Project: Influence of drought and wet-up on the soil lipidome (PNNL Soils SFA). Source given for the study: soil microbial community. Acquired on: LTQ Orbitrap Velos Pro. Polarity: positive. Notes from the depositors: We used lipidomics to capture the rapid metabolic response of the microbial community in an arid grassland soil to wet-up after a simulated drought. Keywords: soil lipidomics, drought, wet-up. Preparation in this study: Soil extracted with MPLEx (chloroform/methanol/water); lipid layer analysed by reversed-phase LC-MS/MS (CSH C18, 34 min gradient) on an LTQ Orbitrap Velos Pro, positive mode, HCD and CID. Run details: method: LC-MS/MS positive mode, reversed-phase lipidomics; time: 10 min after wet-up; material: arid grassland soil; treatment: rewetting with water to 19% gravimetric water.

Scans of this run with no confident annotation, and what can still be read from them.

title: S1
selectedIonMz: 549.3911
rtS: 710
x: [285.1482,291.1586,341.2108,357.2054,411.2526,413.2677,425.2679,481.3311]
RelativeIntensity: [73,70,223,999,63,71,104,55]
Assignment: Fragments: 425.2679 C27H37O4+, 357.2054 C22H29O4+, 341.2108 C22H29O3+. Best ion formula, uncertain: C36H53O4+. Confidence 0.79.

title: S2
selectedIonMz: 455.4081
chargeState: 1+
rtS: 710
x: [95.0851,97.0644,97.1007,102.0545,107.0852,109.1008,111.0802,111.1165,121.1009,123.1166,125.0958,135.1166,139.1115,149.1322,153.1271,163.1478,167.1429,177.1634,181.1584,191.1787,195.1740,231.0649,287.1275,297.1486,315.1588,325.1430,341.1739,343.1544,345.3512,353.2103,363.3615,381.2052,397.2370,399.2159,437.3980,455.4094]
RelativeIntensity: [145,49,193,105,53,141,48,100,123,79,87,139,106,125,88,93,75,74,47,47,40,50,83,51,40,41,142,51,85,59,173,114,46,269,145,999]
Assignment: Losses from the precursor: H2O to 437.3980. Best ion formula, uncertain: C28H55O4+. This scan alone may not settle the call. Confidence 0.76.

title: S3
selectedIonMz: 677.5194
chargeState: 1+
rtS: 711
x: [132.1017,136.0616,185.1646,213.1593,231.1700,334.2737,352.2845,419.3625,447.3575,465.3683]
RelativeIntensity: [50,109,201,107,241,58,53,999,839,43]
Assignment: By mass alone: 136.0616 C5H6N5+. Candidate ion formulas, none certain: C38H69N4O6+ 0.21.

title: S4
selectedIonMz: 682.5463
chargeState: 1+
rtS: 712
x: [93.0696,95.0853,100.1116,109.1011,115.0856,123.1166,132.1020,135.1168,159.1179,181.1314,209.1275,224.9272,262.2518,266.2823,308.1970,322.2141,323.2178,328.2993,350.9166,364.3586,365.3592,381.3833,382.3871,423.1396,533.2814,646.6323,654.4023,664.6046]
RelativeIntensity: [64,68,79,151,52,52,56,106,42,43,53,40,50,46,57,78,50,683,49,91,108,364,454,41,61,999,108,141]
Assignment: Best ion formula, uncertain: C37H72N5O6+. This ion alone may not settle the call.

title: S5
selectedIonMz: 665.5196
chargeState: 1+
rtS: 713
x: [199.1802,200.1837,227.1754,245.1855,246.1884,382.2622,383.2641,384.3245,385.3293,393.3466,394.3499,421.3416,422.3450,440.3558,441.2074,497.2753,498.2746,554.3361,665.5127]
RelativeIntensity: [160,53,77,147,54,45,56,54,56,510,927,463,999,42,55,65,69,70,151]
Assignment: Ion C37H69N4O6+, likely [M+H]+ of C37H68N4O6; structure open. Likely class: Peptidomimetics. This scan alone may not settle the call. Confidence 0.84.

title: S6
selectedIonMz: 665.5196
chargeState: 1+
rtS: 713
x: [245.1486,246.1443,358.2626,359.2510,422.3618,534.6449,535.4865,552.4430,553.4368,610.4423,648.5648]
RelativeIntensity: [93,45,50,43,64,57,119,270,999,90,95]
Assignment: Ion C37H69N4O6+, likely [M+H]+ of C37H68N4O6; structure open. Likely class: Peptidomimetics. This scan alone may not settle the call. Confidence 0.84.

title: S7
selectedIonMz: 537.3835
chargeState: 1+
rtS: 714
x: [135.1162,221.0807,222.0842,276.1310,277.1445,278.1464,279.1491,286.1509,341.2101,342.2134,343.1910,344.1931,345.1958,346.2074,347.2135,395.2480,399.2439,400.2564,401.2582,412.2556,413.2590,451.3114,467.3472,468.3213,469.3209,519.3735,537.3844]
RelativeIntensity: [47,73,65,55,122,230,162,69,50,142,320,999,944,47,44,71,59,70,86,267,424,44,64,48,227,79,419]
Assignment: Losses from the precursor: C5H8 to 469.3209. Best ion formula, uncertain: C35H51O4+. The selected precursor is its M+2 isotope peak.

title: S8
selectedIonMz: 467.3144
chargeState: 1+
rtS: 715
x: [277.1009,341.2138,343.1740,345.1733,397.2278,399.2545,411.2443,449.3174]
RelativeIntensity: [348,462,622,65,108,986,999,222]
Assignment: Best ion formula, uncertain: C30H43O4+. This scan alone may not settle the call. Much of the strong signal is not assigned to this ion.

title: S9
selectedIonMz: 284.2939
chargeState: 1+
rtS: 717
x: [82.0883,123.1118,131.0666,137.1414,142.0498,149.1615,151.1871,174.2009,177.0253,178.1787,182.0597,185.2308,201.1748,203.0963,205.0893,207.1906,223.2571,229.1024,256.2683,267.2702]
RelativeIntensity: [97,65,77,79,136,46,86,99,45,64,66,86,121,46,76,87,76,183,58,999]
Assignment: Best ion formula, uncertain: C18H38NO+.

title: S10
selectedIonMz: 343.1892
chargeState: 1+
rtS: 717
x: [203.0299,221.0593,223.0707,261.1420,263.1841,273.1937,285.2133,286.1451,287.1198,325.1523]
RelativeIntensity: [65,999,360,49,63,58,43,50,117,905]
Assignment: Ion formula C21H27O4+; adduct and structure open. This scan alone may not settle the call. Much of the strong signal is not assigned to this ion.

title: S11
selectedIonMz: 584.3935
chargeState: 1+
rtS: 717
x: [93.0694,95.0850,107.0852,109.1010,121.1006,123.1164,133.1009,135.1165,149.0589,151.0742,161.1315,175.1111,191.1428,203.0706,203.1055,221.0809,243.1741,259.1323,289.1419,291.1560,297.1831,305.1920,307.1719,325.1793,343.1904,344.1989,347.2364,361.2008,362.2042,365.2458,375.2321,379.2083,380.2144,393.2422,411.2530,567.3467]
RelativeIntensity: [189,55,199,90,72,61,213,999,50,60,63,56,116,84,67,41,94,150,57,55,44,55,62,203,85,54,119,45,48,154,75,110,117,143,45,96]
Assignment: By mass alone: 135.1165 C10H15+, 133.1009 C10H13+, 107.0852 C8H11+.

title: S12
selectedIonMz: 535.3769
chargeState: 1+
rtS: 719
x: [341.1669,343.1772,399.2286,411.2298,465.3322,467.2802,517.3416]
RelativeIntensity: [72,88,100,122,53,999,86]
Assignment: Best ion formula, uncertain: C35H51O4+. This scan alone may not settle the call. Much of the strong signal is not assigned to this ion.

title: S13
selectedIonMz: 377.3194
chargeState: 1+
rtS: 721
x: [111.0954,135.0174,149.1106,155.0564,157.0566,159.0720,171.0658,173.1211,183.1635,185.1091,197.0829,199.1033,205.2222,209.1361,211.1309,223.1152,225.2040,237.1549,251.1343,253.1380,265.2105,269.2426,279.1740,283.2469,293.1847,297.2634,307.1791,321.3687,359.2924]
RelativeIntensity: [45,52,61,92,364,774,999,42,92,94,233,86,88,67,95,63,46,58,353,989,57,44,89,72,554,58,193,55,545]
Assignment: Best ion formula, uncertain: C28H41+. This scan alone may not settle the call. Much of the strong signal is not assigned to this ion.

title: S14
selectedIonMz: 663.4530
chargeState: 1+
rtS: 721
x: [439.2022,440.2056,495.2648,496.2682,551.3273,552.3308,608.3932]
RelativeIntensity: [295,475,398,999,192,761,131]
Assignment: Fragment formulas: 495.2648 C30H40O4P+, 439.2022 C26H32O4P+. Ion formula C42H64O4P+; adduct and structure open.

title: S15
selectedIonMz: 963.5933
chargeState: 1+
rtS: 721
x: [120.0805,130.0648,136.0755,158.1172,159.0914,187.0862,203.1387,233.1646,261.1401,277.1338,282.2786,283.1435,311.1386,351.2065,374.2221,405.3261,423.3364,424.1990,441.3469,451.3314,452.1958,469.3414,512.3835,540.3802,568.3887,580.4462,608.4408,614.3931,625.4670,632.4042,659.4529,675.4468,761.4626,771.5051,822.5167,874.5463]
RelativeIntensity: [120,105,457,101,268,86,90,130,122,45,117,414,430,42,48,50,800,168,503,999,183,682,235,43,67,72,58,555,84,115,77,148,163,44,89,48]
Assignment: By mass alone: 159.0914 C10H11N2+, 136.0755 C8H10NO+, 120.0805 C8H10N+. Possible markers: 159.0914 (tryptophan immonium), 136.0755 (tyrosine immonium).

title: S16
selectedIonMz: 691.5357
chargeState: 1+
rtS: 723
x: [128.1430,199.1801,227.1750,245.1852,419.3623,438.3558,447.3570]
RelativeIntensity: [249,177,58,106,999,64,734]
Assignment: Assigned ions: 447.3570 C27H47N2O3+, 419.3623 C26H47N2O2+, 199.1801 C11H23N2O+, 128.1430 C8H18N+. Best ion formula, uncertain: C39H71N4O6+. Confidence 0.54.
